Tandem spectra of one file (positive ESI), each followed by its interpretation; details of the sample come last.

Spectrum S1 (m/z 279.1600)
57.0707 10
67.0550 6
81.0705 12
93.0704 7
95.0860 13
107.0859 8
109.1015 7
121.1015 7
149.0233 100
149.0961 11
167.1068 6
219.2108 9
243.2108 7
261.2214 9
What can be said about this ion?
Likely formula C16H22O4 ([M+H]+, ion C16H23O4+). Likely class: Benzene and substituted derivatives. (p = 1.00). Observed at 2849 s.
Peak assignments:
- 167.1068 C10H15O2+
- 149.0961 C10H13O+
- 149.0233 C8H5O3+
- 121.1015 C9H13+
- 109.1015 C8H13+
- 107.0859 C8H11+
- 95.0860 C7H11+
- 93.0704 C7H9+
- 81.0705 C6H9+
- 67.0550 C5H7+
- 57.0707 C4H9+
Structure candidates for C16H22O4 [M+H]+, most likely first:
- 0.16 Dibutyl phthalate, CCCCOC(=O)c1ccccc1C(=O)OCCCC
- 0.06 Diisobutyl phthalate, CC(C)COC(=O)c1ccccc1C(=O)OCC(C)C
- 0.03 Di-tert-butyl phthalate, CC(C)(C)OC(=O)c1ccccc1C(=O)OC(C)(C)C
- 0.03 bis(2-methylpropyl) benzene-1,4-dicarboxylate, CC(C)COC(=O)c1ccc(C(=O)OCC(C)C)cc1
- 0.03 Octyl hydrogen phthalate, CCCCCCCCOC(=O)c1ccccc1C(=O)O
- 0.69 not listed

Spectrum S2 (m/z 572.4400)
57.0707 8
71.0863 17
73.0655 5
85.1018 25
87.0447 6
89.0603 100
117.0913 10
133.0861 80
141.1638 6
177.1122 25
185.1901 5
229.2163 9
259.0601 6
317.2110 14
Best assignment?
Tentatively CCCCCCCCCCOCCOCCOCCOCCOCCOCCOCCOCCOCCO or a related isomer (C28H58O10, [M+NH4]+). Likely class: Organooxygen compounds. (p = 0.53). Observed at 2824 s.
Peak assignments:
- 229.2163 C14H29O2+
- 185.1901 C12H25O+
- 177.1122 C8H17O4+
- 141.1638 C10H21+
- 133.0861 C6H13O3+
- 117.0913 C6H13O2+
- 89.0603 C4H9O2+
- 87.0447 C4H7O2+
- 85.1018 C6H13+
- 73.0655 C4H9O+
- 71.0863 C5H11+
- 57.0707 C4H9+
Structure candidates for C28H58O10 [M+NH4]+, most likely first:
- 0.53 CCCCCCCCCCOCCOCCOCCOCCOCCOCCOCCOCCOCCO
- 0.04 CC(C)CCCCCCCOCCOCCOCCOCCOCCOCCOCCOCCOCCO
- 0.43 not listed

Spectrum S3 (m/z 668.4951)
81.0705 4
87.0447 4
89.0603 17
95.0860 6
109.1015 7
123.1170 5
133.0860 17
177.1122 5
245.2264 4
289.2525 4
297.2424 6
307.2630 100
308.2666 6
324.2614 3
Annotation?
Likely formula C34H66O11 ([M+NH4]+, ion C34H70NO11+). Observed at 2862 s.

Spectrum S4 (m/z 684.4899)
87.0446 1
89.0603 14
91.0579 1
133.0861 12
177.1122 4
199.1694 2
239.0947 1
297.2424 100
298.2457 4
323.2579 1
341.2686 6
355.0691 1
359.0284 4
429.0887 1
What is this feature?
Likely formula C34H66O12 ([M+NH4]+, ion C34H70NO12+). (p = 0.86). Observed at 2843 s.
Peak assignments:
- 341.2686 C20H37O4+
- 297.2424 C18H33O3+
- 133.0861 C6H13O3+
- 89.0603 C4H9O2+

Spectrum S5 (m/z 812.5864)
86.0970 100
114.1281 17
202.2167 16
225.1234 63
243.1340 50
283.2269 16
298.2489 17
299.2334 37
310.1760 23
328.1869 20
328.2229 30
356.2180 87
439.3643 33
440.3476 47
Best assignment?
By mass alone: 114.1281 C7H16N+, 86.0970 C5H12N+. Observed at 2835 s.

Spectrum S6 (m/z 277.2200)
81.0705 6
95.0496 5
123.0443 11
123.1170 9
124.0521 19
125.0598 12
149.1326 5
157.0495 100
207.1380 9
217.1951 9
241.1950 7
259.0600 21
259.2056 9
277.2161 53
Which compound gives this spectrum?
Unassigned. Observed at 2837 s.

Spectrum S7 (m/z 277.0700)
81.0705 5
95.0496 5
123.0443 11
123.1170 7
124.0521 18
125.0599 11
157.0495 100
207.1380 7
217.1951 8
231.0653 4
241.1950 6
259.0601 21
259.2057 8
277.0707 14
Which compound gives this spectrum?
Mass differences fit H2O to 259.0601. Formula candidates: C14H13O6+, score 0.86. The first would be C14H12O6 as [M+H]+. Under C14H13O6+: peaks explained: 259.0601 C14H11O5+, 231.0653 C13H11O4+, 157.0495 C7H9O4+, 125.0599 C7H9O2+, 123.0443 C7H7O2+, 95.0496 C6H7O+, 81.0705 C6H9+. Observed at 2855 s.

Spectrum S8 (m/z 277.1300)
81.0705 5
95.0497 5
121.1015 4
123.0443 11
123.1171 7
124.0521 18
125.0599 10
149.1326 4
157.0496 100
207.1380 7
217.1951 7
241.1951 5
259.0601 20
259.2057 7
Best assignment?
Tentatively Triethyl citrate, CCOC(=O)CC(O)(CC(=O)OCC)C(=O)OCC or a related isomer (C12H20O7, [M+H]+). (p = 0.58). Observed at 2858 s.
Peak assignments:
- 157.0496 C7H9O4+
- 125.0599 C7H9O2+
- 124.0521 C7H8O2+•
- 123.1171 C9H15+
- 123.0443 C7H7O2+
- 121.1015 C9H13+
- 95.0497 C6H7O+
- 81.0705 C6H9+
Structure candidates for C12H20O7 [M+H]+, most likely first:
- 0.12 Triethyl citrate, CCOC(=O)CC(O)(CC(=O)OCC)C(=O)OCC
- 0.88 not listed

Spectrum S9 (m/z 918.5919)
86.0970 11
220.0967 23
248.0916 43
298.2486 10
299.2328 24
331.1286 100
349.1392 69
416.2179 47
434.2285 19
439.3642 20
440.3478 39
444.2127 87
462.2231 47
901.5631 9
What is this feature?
By mass alone: 86.0970 C5H12N+. Observed at 2862 s.

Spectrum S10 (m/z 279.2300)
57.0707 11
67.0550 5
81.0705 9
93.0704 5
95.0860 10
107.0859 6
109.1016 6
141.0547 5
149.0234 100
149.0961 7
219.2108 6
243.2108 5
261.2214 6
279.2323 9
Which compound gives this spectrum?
Tentative composition C18H31O2+. Some main peaks are unassigned, so the spectrum may be mixed. Observed at 2854 s.

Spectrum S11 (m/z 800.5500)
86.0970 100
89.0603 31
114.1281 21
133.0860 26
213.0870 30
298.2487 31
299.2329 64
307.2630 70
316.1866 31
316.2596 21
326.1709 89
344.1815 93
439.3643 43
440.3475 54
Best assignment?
By mass alone: 133.0860 C6H13O3+, 114.1281 C7H16N+, 89.0603 C4H9O2+, 86.0970 C5H12N+. Observed at 2847 s.

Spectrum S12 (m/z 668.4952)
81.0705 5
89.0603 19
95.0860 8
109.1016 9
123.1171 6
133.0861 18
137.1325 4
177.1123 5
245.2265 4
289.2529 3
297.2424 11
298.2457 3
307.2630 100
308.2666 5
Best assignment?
Likely formula C34H66O11 ([M+NH4]+, ion C34H70NO11+). Observed at 2829 s.

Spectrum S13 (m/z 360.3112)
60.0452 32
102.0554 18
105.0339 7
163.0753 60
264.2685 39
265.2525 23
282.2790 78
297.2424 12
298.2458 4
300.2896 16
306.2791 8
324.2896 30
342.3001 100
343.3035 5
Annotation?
Composition C20H42NO4+; not identified further. Observed at 2854 s.

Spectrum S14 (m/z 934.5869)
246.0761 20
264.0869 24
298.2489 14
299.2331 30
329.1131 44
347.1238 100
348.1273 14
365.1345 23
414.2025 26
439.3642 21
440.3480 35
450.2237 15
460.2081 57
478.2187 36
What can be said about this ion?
Tentatively Aspercryptin, CCCCCCCCCCC(CO)NC(=O)C(CC(N)=O)NC(=O)C(CCCCCC)NC(=O)C(NC(=O)C(NC(=O)C(CO)N1Cc2c(cc(O)c(C)c2OC)C1=O)C(C)O)C(C)CC or a related isomer (C47H79N7O12, [M+H]+). Likely class: Carboxylic acids and derivatives. (p = 0.63). Observed at 2829 s.
Peak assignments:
- 440.3480 C22H44N6O3+•
- 299.2331 C16H31N2O3+
- 264.0869 C13H14NO5+
- 246.0761 C13H12NO4+
Structure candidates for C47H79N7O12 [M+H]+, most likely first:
- 0.63 Aspercryptin, CCCCCCCCCCC(CO)NC(=O)C(CC(N)=O)NC(=O)C(CCCCCC)NC(=O)C(NC(=O)C(NC(=O)C(CO)N1Cc2c(cc(O)c(C)c2OC)C1=O)C(C)O)C(C)CC
- 0.37 not listed

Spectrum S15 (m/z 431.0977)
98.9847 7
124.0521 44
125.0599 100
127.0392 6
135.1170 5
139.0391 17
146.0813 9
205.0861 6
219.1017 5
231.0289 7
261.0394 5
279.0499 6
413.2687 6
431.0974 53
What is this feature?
Likely formula C21H18O10 ([M+H]+, ion C21H19O10+). (p = 0.82). Observed at 2861 s.
Peak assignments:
- 431.0974 precursor
- 279.0499 C13H11O7+
- 261.0394 C13H9O6+
- 231.0289 C12H7O5+
- 219.1017 C13H15O3+
- 205.0861 C12H13O3+
- 139.0391 C7H7O3+
- 127.0392 C6H7O3+
- 125.0599 C7H9O2+
- 124.0521 C7H8O2+•

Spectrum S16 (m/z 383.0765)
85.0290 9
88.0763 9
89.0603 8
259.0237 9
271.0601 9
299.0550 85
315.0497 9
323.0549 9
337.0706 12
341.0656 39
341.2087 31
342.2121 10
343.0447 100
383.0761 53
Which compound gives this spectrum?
Likely formula C20H14O8 ([M+H]+, ion C20H15O8+). Observed at 2826 s.

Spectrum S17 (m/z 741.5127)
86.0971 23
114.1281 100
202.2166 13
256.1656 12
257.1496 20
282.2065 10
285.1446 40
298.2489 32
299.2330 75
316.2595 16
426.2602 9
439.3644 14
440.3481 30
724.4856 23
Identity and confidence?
Tentative composition C37H69N6O9+. (p = 0.61). Observed at 2851 s.
Peak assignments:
- 724.4856 C37H66N5O9+
- 439.3644 C24H47N4O3+
- 285.1446 C13H21N2O5+
- 282.2065 C16H28NO3+
- 257.1496 C12H21N2O4+
- 256.1656 C12H22N3O3+
- 202.2166 C12H28NO+
- 114.1281 C7H16N+
- 86.0971 C5H12N+

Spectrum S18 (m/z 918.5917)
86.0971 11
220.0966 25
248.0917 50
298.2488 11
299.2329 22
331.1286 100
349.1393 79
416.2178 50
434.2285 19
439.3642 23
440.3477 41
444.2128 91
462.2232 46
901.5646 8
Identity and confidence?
By mass alone: 86.0971 C5H12N+. Observed at 2846 s.

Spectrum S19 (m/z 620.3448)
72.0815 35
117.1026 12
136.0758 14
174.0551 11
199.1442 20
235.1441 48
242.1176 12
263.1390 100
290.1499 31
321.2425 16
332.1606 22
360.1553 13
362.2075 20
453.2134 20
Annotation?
Likely formula C34H45N5O6 ([M+H]+, ion C34H46N5O6+). Likely class: Carboxylic acids and derivatives. (p = 0.82). Observed at 2839 s.
Peak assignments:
- 453.2134 C24H29N4O5+
- 362.2075 C19H28N3O4+
- 360.1553 C18H22N3O5+
- 332.1606 C17H22N3O4+
- 290.1499 C15H20N3O3+
- 263.1390 C14H19N2O3+
- 242.1176 C15H16NO2+
- 235.1441 C13H19N2O2+
- 199.1442 C10H19N2O2+
- 174.0551 C10H8NO2+
- 136.0758 C8H10NO+
- 117.1026 C5H13N2O+
- 72.0815 C4H10N+
Structure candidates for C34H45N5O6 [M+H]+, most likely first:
- 0.12 C=CC(C)(C)Nc1ccccc1C(=O)CC1NC(=O)C(C(C)C)NC(=O)C(C(C)C)NC(=O)C(Cc2ccc(O)cc2)NC1=O (in silico)
- 0.88 not listed

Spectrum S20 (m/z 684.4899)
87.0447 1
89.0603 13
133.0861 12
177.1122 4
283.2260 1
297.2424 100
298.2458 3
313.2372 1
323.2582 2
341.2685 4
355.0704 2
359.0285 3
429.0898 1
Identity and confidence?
Likely formula C34H66O12 ([M+NH4]+, ion C34H70NO12+). (p = 0.86). Observed at 2825 s.
Peak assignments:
- 297.2424 C18H33O3+
- 133.0861 C6H13O3+
- 89.0603 C4H9O2+

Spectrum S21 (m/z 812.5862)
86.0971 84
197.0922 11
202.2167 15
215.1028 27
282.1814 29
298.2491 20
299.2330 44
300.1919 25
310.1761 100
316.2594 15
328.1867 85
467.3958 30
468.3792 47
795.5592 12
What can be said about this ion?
By mass alone: 86.0971 C5H12N+. Observed at 2851 s.

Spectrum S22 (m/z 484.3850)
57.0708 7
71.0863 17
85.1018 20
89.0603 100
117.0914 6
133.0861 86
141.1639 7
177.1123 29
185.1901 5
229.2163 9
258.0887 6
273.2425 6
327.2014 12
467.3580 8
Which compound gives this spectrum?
Tentatively CCCCCCCCCCOCCOCCOCCOCCOCCOCCOCCO or a related isomer (C24H50O8, [M+NH4]+). Likely class: Organooxygen compounds. (p = 0.67). Observed at 2832 s.
Peak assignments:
- 467.3580 C24H51O8+
- 327.2014 C14H31O8+
- 229.2163 C14H29O2+
- 185.1901 C12H25O+
- 177.1123 C8H17O4+
- 141.1639 C10H21+
- 133.0861 C6H13O3+
- 117.0914 C6H13O2+
- 89.0603 C4H9O2+
- 85.1018 C6H13+
- 71.0863 C5H11+
- 57.0708 C4H9+
Structure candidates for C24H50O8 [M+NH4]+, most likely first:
- 0.67 CCCCCCCCCCOCCOCCOCCOCCOCCOCCOCCO
- 0.33 not listed

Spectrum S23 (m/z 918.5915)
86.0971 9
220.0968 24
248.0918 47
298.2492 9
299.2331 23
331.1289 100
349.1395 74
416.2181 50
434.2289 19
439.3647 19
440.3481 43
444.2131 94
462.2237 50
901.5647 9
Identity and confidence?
By mass alone: 86.0971 C5H12N+. Observed at 2830 s.

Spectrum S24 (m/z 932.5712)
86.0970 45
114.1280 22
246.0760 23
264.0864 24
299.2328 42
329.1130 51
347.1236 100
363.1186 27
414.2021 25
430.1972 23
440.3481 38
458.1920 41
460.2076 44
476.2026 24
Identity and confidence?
By mass alone: 114.1280 C7H16N+, 86.0970 C5H12N+. Observed at 2835 s.

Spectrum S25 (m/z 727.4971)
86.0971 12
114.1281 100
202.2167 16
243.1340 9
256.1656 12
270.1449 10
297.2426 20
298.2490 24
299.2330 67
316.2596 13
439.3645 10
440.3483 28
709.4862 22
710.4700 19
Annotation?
Tentative composition C36H67N6O9+. (p = 0.59). Observed at 2852 s.
Peak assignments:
- 710.4700 C36H64N5O9+
- 709.4862 C36H65N6O8+
- 439.3645 C24H47N4O3+
- 299.2330 C16H31N2O3+
- 298.2490 C16H32N3O2+
- 297.2426 C18H33O3+
- 270.1449 C12H20N3O4+
- 256.1656 C12H22N3O3+
- 243.1340 C11H19N2O4+
- 202.2167 C12H28NO+
- 114.1281 C7H16N+
- 86.0971 C5H12N+

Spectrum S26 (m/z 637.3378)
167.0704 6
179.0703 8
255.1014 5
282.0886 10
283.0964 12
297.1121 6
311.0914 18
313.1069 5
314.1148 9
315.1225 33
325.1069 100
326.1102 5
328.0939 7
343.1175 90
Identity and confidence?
Tentative composition C37H49O9+. Observed at 2862 s.

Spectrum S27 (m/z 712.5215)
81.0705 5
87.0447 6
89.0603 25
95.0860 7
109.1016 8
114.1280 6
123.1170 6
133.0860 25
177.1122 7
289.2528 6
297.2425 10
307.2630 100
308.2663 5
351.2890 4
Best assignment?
Likely formula C36H70O12 ([M+NH4]+, ion C36H74NO12+). Observed at 2825 s.

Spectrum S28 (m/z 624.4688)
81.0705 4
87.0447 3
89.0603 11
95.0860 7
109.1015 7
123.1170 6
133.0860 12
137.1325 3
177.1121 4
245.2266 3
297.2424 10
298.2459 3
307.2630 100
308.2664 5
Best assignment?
Likely formula C32H62O10 ([M+NH4]+, ion C32H66NO10+). Observed at 2843 s.

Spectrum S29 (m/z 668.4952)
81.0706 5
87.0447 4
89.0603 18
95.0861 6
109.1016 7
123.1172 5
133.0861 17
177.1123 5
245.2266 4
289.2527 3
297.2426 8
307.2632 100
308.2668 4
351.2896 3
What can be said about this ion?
Likely formula C34H66O11 ([M+NH4]+, ion C34H70NO11+). (p = 0.72). Observed at 2845 s.
Peak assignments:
- 307.2632 C20H35O2+
- 297.2426 C18H33O3+
- 245.2266 C18H29+
- 177.1123 C8H17O4+
- 133.0861 C6H13O3+
- 123.1172 C9H15+
- 109.1016 C8H13+
- 95.0861 C7H11+
- 89.0603 C4H9O2+
- 81.0706 C6H9+
Structure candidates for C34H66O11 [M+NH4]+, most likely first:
- 0.12 CCCCCCC(O)CC=CCCCCCCCC(=O)OCCOCCOCCOCCOCCOCCOCCOCCO (in silico)
- 0.88 not listed

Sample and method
Organism or sample type: Aspergillus nidulans
Instrument: Q Exactive
Preparation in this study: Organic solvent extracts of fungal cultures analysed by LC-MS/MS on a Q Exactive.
Genotype: rpdA knockdown
Extract: organic solvent extract
Strain: FGSC A4
Dataset: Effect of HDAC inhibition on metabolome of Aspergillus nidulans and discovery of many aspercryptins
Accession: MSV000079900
